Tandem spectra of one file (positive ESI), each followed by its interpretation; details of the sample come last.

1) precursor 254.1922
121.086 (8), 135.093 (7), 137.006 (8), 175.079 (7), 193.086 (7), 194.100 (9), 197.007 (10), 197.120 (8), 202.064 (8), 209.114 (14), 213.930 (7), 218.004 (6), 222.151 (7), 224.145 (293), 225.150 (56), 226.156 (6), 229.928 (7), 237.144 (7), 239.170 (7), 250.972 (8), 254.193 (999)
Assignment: Tentative composition C18H24N+. This scan alone may not settle the call. RT 2.5 min.
Assigned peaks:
- 224.145 = C16H18N+ (loss of C2H6)
- 254.193 = precursor

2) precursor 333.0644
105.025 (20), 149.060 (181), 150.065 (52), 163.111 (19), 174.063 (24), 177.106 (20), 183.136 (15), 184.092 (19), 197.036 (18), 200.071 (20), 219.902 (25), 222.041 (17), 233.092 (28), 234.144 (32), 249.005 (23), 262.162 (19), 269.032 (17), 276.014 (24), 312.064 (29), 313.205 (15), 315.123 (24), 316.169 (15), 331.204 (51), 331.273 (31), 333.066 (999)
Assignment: Composition C12H14N4NaO4S+; not identified further. Another ion of the same compound would help confirm this. RT 2.4 min.

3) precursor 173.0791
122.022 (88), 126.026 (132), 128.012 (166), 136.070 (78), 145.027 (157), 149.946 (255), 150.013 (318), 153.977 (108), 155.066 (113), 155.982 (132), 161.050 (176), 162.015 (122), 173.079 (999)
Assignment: Tentative composition C6H14NaO4+. This spectrum alone may not be enough to confirm it. Some main peaks are unassigned, so the spectrum may be mixed. RT 2.5 min.

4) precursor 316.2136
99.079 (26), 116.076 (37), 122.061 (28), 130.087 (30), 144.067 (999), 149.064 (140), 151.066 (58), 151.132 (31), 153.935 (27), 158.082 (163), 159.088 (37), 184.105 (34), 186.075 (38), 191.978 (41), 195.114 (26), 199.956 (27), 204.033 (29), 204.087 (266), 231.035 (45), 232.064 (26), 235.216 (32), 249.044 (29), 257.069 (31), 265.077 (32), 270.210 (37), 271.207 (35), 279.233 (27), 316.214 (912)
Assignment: C16H30NO5+; most likely C16H29NO5 as [M+H]+. No structure assigned. This scan alone may not settle the call. RT 2.5 min.
Assigned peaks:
- 144.067 = C6H10NO3+ (loss of C10H20O2)
- 158.082 = C7H12NO3+ (loss of C9H18O2)
- 204.087 = C8H14NO5+ (loss of C8H16)
- 316.214 = precursor

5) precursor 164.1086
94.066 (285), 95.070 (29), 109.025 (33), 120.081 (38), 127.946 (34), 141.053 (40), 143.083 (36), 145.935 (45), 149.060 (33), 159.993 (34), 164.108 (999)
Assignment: C10H14NO+; most likely C10H13NO as [M+H]+. No structure assigned. This scan alone may not settle the call. RT 2.5 min.
Assigned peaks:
- 94.066 = C6H8N+ (loss of C4H6O)
- 120.081 = C8H10N+ (loss of C2H4O)
- 164.108 = precursor

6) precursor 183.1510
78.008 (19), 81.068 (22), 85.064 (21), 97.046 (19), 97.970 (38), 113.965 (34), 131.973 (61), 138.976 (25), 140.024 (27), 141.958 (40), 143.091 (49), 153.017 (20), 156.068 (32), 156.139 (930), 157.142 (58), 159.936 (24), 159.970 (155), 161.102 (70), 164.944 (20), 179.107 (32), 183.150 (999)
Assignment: Tentative composition C10H19N2O+. This scan alone may not settle the call. RT 2.3 min.
Assigned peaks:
- 156.139 = C9H18NO+ (loss of HCN)
- 183.150 = precursor

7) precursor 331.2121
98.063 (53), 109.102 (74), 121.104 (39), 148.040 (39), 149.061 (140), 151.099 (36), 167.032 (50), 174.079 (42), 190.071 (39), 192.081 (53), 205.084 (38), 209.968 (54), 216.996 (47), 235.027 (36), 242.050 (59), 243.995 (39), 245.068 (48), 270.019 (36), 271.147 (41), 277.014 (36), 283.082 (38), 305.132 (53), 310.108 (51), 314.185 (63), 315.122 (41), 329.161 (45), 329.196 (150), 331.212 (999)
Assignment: Neutral losses: NH3 to 314.185. Small ions: 109.102 C8H13+. RT 2.2 min.

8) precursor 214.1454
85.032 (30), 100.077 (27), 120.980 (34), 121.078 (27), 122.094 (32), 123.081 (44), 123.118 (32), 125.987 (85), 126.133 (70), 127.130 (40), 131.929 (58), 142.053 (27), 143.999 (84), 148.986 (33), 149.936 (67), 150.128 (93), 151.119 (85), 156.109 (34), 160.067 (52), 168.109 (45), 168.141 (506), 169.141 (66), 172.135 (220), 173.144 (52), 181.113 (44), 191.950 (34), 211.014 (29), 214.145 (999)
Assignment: C11H20NO3+; most likely C11H19NO3 as [M+H]+. No structure assigned. Class: Carboxylic acids and derivatives. RT 2.5 min.
Assigned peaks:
- 100.077 = C5H10NO+ (loss of C6H10O2)
- 123.081 = C8H11O+ (loss of C3H9NO2)
- 123.118 = C9H15+ (loss of C2H5NO3)
- 150.128 = C10H16N+ (loss of CH2O2 + H2O)
- 168.141 = C10H18NO+ (loss of CH2O2)
- 172.135 = C9H18NO2+ (loss of C2H2O)
- 214.145 = precursor

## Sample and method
Organism: Mus musculus
Mass spectrometer: Bruker impact HD (Q-TOF)
Preparation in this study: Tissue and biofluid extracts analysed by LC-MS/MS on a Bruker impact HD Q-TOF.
Sample metadata: treatment: saline (vehicle control); time: embryonic day 17.5; material: fetal brain
Study: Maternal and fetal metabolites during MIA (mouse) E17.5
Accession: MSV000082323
